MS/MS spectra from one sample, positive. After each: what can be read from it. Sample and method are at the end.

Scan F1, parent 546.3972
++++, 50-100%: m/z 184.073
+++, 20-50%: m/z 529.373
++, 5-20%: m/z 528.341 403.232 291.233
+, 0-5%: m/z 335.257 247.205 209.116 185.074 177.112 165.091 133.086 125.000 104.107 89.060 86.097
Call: Losses from the precursor: NH3 to 529.373. Candidate ion formulas, none certain: C27H57NNaO8+ 0.52. The first would be C27H57NO8 as [M+Na]+. Retention time: 86 s.

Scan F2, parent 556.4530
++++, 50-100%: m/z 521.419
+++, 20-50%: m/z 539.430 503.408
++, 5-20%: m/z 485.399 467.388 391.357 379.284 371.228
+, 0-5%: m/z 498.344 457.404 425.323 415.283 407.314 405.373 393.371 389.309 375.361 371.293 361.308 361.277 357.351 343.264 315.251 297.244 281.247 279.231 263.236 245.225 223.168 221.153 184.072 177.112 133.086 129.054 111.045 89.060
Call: Losses from the precursor: NH3 to 539.430, H2O + NH3 to 521.419. Candidate ion formulas, none certain: C30H63NNaO6+ 0.09. Retention time: 89 s.

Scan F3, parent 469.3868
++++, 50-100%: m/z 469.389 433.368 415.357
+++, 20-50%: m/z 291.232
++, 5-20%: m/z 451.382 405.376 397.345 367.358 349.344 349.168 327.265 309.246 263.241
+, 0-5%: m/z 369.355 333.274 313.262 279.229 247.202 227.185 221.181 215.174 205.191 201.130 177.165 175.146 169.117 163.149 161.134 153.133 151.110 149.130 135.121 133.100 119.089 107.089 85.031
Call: Losses from the precursor: 2 H2O to 433.368, 3 H2O to 415.357. Retention time: 90 s.

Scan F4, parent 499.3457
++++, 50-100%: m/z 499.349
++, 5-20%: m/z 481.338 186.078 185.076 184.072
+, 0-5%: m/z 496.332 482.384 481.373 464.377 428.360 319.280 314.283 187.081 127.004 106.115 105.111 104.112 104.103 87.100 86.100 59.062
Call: Losses from the precursor: H2O to 481.338. Fragments with one fitting formula: 127.004 C5H3O4+. Retention time: 90 s.

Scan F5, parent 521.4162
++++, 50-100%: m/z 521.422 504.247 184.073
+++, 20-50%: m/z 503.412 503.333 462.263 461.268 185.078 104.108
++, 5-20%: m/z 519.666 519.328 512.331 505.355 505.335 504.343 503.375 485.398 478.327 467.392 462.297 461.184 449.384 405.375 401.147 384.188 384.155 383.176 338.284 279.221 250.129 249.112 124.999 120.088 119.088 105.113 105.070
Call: Losses from the precursor: 2 H2O to 485.398. Fragments with one fitting formula: 105.070 C8H9+, 104.108 C5H14NO+. Often a marker: 104.108 (choline); isomers are possible. Retention time: 102 s.

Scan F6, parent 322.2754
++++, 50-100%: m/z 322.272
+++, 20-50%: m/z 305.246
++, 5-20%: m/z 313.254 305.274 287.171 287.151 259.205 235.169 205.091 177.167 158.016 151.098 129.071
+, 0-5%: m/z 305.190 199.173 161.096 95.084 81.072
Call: Best ion formula, uncertain: C20H36NO2+. Retention time: 108 s.

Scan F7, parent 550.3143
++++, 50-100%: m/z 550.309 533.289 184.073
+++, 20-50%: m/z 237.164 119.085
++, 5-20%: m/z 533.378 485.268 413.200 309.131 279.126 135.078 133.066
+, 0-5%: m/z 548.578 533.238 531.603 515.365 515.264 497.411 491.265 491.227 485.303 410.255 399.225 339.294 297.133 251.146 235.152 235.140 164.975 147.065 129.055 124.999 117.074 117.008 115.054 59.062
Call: Losses from the precursor: NH3 to 533.289. Retention time: 109 s.

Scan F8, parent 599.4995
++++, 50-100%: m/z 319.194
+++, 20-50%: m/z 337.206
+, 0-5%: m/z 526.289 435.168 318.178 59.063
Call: Best ion formula, uncertain: C34H67N2O6+. Another ion of the same compound would help confirm this. Retention time: 112 s.

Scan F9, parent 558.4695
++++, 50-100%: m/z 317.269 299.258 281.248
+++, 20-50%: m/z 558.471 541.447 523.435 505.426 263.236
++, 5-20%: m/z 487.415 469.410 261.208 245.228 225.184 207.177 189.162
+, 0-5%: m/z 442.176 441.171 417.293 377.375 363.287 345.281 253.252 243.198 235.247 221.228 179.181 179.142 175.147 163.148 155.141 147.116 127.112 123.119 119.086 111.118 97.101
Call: Losses from the precursor: H2O + NH3 to 523.435. Best ion formula, uncertain: C32H64NO6+. Retention time: 114 s.

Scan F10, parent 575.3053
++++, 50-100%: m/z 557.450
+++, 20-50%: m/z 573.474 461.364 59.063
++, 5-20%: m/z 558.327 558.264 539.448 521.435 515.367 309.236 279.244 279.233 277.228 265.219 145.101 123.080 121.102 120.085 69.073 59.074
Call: Fragments with one fitting formula: 145.101 C11H13+, 121.102 C9H13+. Retention time: 114 s.

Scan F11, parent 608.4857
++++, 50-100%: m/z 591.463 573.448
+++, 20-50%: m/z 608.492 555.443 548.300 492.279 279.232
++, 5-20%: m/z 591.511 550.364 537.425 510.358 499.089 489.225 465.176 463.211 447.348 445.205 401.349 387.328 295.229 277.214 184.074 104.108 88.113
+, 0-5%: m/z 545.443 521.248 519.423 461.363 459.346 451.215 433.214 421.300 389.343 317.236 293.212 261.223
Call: Losses from the precursor: NH3 to 591.463, H2O + NH3 to 573.448. Likely formula C36H62O6 ([M+NH4]+, ion C36H66NO6+). Retention time: 114 s.

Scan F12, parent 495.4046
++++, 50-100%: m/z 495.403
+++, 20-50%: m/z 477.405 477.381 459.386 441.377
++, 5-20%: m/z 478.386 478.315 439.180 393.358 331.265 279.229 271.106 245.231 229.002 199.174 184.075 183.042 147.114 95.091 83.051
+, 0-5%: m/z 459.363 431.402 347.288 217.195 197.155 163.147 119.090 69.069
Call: Losses from the precursor: 2 H2O to 459.386. Best ion formula, uncertain: C30H55O5+. Retention time: 116 s.

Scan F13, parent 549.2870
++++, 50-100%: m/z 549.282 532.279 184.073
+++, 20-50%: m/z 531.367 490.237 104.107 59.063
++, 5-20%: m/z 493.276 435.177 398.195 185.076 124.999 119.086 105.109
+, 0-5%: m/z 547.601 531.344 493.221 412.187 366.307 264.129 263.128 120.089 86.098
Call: Fragments with one fitting formula: 119.086 C9H11+, 104.107 C5H14NO+. Often a marker: 104.107 (choline); isomers are possible. Retention time: 117 s.

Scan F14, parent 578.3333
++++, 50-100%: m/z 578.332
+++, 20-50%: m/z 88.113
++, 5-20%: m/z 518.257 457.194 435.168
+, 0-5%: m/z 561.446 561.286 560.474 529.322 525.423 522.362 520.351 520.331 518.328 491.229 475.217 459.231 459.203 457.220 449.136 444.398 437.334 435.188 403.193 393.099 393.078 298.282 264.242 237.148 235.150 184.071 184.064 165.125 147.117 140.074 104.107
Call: Fragments with one fitting formula: 147.117 C11H15+, 104.107 C5H14NO+. Retention time: 117 s.

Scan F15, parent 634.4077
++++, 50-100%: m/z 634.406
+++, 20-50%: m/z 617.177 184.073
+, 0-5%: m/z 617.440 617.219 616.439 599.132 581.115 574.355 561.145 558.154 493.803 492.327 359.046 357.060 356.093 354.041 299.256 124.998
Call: Best ion formula, uncertain: C32H61NO9P+. Retention time: 118 s.

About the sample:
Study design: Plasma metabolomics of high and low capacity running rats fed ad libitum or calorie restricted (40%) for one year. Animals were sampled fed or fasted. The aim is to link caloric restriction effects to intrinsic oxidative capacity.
Method: reversed phase LC-QTOF
Run type: pooled QC
Dataset: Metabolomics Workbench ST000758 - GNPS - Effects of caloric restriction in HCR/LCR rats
